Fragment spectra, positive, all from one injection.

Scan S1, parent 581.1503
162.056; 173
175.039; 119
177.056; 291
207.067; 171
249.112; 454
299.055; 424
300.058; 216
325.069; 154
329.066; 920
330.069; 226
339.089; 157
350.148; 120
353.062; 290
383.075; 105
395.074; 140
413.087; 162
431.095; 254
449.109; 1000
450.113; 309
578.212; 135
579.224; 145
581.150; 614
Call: Composition C26H29O15+; not identified further. This scan alone may not settle the call. Observed at 2.0 min.
Annotated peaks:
- 175.039 C10H7O3+
- 249.112 C14H17O4+
- 299.055 C16H11O6+
- 329.066 C17H13O7+
- 383.075 C20H15O8+
- 413.087 C21H17O9+
- 449.109 C21H21O11+
- 581.150 C26H29O15+ (precursor)

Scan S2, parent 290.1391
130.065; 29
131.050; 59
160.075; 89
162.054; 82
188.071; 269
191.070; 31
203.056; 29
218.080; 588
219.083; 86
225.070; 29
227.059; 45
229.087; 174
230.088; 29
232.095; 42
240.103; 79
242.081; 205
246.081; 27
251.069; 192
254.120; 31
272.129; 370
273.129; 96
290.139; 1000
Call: C16H20NO4+; most likely C16H19NO4 as [M+H]+. No structure assigned. Class: Quinolines and derivatives. Observed at 2.1 min.
Annotated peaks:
- 130.065 C9H8N+
- 131.050 C9H7O+
- 162.054 C9H8NO2+
- 188.071 C11H10NO2+
- 191.070 C11H11O3+ loss of C5H9NO
- 218.080 C12H12NO3+ loss of C4H8O
- 242.081 C14H12NO3+ loss of C2H8O
- 290.139 C16H20NO4+ (precursor)
Candidates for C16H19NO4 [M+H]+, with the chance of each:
- Balfourodine, COc1cccc2c(=O)c3c(n(C)c12)OC(C(C)(C)O)C3, p=12%
- COc1cccc2c3c(c(=O)n(C)c12)CC(C(C)(C)O)O3, p=12%
- COc1c2c(nc3c(OC)cccc13)OC(C)(C)C(O)C2, p=7%
- COc1c2c(nc3c(OC)cccc13)OC(C(C)(C)O)C2, p=4%
- something else, p=65%

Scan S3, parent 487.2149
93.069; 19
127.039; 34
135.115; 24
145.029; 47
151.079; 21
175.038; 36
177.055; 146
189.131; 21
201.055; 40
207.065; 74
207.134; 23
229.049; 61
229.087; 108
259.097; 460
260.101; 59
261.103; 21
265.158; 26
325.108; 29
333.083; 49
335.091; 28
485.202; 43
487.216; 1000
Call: Best ion formula, uncertain: C21H36NaO11+. This spectrum alone may not be enough to confirm it. Observed at 2.1 min.
Annotated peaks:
- 93.069 C7H9+
- 127.039 C6H7O3+
- 145.029 C9H5O2+
- 177.055 C10H9O3+
- 201.055 C12H9O3+
- 207.065 C11H11O4+
- 229.049 C13H9O4+
- 259.097 C15H15O4+
- 265.158 C19H21O+
- 333.083 C13H17O10+
- 487.216 C21H36NaO11+ (precursor)
Candidates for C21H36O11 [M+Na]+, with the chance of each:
- C=CC(C)(CCC=C(C)CO)OC1OC(COC2OCC(O)C(O)C2O)C(O)C(O)C1O, p=8%
- C=CC(C)(CCC=C(C)CO)OC1OC(COC2OCC(O)(CO)C2O)C(O)C(O)C1O, p=3%
- something else, p=89%

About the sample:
Organism: Citrus sinensis
Mass spectrometer: maXis 4G
Preparation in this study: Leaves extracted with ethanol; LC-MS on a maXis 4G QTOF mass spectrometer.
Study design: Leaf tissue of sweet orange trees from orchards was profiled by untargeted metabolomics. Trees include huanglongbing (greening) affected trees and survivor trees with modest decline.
Method: maXis 4G LC-MS
Extract: ethanol
Material: leaf
Study: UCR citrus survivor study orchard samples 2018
